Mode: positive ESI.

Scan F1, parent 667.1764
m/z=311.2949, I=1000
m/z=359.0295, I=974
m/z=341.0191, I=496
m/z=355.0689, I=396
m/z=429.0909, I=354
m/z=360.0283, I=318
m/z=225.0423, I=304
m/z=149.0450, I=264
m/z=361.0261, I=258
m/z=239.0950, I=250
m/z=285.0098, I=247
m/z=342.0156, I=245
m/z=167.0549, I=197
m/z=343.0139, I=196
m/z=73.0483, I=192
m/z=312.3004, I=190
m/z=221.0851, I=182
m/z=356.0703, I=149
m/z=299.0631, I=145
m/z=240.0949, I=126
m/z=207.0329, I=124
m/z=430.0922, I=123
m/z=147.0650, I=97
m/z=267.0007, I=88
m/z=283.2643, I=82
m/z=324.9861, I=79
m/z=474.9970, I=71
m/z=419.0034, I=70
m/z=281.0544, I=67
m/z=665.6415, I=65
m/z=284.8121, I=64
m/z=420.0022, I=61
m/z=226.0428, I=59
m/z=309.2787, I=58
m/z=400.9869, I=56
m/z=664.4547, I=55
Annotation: Likely siloxane background ion. Retention time: 571 s.

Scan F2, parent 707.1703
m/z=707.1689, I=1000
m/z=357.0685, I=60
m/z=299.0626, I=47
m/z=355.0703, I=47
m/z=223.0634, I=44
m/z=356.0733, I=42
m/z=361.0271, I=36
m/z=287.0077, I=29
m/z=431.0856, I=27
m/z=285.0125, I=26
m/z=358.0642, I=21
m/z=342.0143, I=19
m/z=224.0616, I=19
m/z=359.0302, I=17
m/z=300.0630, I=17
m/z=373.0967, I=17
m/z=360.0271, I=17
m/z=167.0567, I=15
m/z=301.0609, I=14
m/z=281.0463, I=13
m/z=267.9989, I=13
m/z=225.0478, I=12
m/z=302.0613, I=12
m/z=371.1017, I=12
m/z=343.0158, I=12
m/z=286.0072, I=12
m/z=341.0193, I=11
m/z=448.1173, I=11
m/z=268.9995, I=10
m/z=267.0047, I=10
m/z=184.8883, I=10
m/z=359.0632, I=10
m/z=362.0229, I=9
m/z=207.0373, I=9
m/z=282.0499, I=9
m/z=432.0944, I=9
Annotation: Likely siloxane background ion. This scan alone may not settle the call. Retention time: 573 s.

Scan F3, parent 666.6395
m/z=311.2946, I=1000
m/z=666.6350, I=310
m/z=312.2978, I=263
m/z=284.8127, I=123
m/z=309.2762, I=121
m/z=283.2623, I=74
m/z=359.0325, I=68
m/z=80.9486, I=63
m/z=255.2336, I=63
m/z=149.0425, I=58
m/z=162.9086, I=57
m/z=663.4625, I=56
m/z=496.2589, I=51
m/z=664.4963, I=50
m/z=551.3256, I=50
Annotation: Likely siloxane background ion. This scan alone may not settle the call. Retention time: 583 s.

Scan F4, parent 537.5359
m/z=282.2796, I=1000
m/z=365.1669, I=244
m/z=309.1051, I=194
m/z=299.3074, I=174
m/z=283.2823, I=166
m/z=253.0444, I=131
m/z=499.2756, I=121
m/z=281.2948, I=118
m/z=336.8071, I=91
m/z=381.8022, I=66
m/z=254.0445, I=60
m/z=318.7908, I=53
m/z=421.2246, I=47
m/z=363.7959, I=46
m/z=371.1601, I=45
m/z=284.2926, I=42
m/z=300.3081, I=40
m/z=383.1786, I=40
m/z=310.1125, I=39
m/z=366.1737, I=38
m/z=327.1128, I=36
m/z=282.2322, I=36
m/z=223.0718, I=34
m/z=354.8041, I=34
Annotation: [M+H]+ of C34H68N2O2; probably N-[2-(hexadecanoylamino)ethyl]hexadecanamide, CCCCCCCCCCCCCCCC(=O)NCCNC(=O)CCCCCCCCCCCCCCC or a near isomer. Retention time: 589 s.
Ranked candidates for C34H68N2O2 [M+H]+: N-[2-(hexadecanoylamino)ethyl]hexadecanamide, CCCCCCCCCCCCCCCC(=O)NCCNC(=O)CCCCCCCCCCCCCCC: 0.72 | not listed: 0.28
Assigned peaks: 282.2796 C18H36NO+ | 281.2948 C18H37N2+

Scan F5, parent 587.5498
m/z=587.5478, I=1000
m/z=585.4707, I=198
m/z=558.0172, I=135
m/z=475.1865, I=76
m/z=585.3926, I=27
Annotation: Ion formula C36H72N2NaO2+; adduct and structure open. This ion alone may not settle the call. Retention time: 594 s.

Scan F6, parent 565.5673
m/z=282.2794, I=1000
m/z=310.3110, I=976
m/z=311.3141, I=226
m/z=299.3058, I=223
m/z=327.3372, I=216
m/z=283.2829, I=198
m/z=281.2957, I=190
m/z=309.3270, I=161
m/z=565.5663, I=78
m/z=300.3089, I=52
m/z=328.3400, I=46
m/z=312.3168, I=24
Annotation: [M+H]+ of C36H72N2O2; probably N-[2-(hexadecanoylamino)ethyl]octadecanamide, CCCCCCCCCCCCCCCCCC(=O)NCCNC(=O)CCCCCCCCCCCCCCC or a near isomer. Likely class: Fatty Acyls. Retention time: 604 s.
Ranked candidates for C36H72N2O2 [M+H]+: N-[2-(hexadecanoylamino)ethyl]octadecanamide, CCCCCCCCCCCCCCCCCC(=O)NCCNC(=O)CCCCCCCCCCCCCCC: 0.73 | not listed: 0.27
Assigned peaks: 565.5663 C36H73N2O2+ (precursor) | 327.3372 C20H43N2O+ | 310.3110 C20H40NO+ | 309.3270 C20H41N2+ | 299.3058 C18H39N2O+ | 282.2794 C18H36NO+ | 281.2957 C18H37N2+

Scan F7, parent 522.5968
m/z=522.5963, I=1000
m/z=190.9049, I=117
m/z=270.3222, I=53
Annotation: Best ion formula, uncertain: C36H76N+. This scan alone may not settle the call. Retention time: 605 s.

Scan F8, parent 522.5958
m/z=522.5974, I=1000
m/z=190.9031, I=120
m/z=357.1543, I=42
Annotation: Best ion formula, uncertain: C36H76N+. This scan alone may not settle the call. Retention time: 605 s.

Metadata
Organism: Acinonyx jubatus
Acquired on: maXis
Treatment: diet transition phase 2
Material: feces
Extract: 50% methanol
Method: C18 UHPLC, maXis Q-TOF, positive mode
Study: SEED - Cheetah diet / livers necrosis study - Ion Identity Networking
